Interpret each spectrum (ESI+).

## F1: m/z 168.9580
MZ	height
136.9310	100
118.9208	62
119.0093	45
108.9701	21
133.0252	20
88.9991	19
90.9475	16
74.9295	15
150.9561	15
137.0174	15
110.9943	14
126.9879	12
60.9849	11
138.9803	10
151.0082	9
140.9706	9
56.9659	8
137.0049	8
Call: Likely inorganic or metal-containing ion. Estimated probability 0.80. Retention 5.5 min.

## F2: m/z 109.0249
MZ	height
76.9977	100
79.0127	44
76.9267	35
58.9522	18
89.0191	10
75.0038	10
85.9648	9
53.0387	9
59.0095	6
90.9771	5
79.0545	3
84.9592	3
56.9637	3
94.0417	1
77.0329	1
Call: Neutral losses: CH4O to 76.9977. Retention 5.5 min.

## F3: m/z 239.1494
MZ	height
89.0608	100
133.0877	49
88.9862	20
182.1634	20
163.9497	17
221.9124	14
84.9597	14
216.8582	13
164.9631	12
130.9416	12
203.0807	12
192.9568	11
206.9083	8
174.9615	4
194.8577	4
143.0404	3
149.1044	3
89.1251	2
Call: Composition C10H23O6+; not identified further. This scan alone may not settle the call. Much of the strong signal is not assigned to this ion. Retention 5.6 min.

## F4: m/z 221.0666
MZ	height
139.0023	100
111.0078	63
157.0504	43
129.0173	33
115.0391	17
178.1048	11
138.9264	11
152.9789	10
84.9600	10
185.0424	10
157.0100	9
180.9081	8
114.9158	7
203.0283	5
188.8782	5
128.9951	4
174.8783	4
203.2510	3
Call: C8H13O7+; most likely C8H12O7 as [M+H]+. No structure assigned. This scan alone may not settle the call. Estimated probability 0.73. Retention 5.6 min.
Peaks: 111.0078 = C5H3O3+ | 115.0391 = C5H7O3+ | 157.0504 = C7H9O4+ (CH2O2 + H2O lost)

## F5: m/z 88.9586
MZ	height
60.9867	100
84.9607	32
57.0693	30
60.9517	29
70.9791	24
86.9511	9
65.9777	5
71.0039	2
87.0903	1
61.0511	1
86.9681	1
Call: Likely inorganic or metal-containing ion. Estimated probability 0.80. Retention 5.6 min.

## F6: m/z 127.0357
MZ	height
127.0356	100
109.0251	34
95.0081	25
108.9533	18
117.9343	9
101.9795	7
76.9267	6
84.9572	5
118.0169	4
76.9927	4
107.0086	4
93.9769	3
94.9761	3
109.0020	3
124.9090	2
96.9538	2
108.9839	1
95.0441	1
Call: Probably not a sample metabolite as such: magnesium adduct ion, MgC3H7N2O2+. This scan alone may not settle the call. Estimated probability 0.69. Retention 5.7 min.

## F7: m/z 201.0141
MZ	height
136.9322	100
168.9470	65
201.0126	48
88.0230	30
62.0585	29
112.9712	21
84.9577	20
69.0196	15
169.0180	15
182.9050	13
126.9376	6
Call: Likely inorganic or metal-containing ion. Estimated probability 0.65. Retention 5.7 min.

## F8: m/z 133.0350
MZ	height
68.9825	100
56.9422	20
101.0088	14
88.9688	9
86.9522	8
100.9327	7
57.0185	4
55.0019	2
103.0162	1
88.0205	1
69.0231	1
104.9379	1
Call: Probably not a sample metabolite as such: magnesium adduct ion, MgC3H9O4+. Estimated probability 0.74. Retention 5.8 min.

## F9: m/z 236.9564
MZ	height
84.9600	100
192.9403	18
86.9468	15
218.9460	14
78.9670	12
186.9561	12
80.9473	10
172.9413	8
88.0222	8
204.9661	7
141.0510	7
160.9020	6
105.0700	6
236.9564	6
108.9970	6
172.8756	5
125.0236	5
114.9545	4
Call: Likely inorganic or metal-containing ion. Estimated probability 0.65. Retention 5.8 min.

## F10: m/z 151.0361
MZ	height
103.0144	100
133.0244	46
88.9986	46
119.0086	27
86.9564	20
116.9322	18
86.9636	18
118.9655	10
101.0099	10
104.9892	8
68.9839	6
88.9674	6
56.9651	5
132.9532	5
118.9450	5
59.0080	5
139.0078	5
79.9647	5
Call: Neutral losses: H2O to 133.0244, CH4O to 119.0086. Retention 5.8 min.

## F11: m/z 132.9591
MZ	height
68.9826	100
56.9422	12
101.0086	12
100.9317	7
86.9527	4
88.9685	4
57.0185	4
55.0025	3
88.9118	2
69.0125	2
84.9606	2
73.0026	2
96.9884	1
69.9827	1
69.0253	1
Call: Likely inorganic or metal-containing ion. Estimated probability 0.80. Retention 5.9 min.

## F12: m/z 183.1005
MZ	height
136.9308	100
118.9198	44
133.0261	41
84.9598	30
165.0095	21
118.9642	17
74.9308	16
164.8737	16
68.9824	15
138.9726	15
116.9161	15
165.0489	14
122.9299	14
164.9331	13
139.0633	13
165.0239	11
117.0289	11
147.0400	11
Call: Unassigned. Retention 6.0 min.

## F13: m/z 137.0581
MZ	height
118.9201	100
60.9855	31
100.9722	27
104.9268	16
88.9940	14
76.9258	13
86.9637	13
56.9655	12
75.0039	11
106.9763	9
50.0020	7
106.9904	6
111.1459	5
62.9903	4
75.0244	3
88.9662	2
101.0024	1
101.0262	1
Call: Composition C6H10NaO2+; not identified further. Another ion of the same compound would help confirm this. Much of the strong signal is not assigned to this ion. Retention 6.0 min.

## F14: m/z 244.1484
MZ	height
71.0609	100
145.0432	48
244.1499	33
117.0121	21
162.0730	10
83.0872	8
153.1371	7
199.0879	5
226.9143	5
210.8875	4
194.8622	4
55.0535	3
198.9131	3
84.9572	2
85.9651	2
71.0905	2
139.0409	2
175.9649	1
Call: Tentative formulas, best first: C11H22N3OS+ 0.12. Retention 6.0 min.

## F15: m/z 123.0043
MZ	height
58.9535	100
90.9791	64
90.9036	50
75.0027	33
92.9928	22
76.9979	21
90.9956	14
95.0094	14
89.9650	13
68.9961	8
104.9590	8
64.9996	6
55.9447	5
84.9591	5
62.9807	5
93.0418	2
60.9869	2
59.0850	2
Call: Neutral losses: CO to 95.0094, CH2O to 92.9928, CH2O2 to 76.9979. Retention 6.0 min.

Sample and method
Organism: Mus musculus
MS platform: 6545 Q-TOF LC/MS
Study design: Bronchoalveolar lavage fluid from mice with or without induced acute respiratory distress syndrome (ARDS) was profiled by untargeted LC-MS/MS. ARDS mice received sham, LPS, or engineered extracellular vesicles (IL4 or IL10) treatments, compared with healthy controls.
This injection: extract: chloroform-methanol-water (1:3:1); latitude and longitude as deposited: 40.00 N, 83.02 W; health: ARDS; treatment: ARDS, sham treatment; material: bronchoalveolar lavage fluid
Dataset: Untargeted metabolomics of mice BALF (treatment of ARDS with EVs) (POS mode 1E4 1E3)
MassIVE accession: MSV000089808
